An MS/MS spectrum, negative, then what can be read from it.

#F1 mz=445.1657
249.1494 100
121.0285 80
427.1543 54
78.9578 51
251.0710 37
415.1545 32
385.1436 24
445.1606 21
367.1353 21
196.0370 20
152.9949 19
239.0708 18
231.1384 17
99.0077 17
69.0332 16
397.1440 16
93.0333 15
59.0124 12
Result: Tentative composition C27H25O6-. Collision energy 27.5.

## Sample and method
Source given for the study: Cucurbita moschata
Instrument: Q Exactive
Data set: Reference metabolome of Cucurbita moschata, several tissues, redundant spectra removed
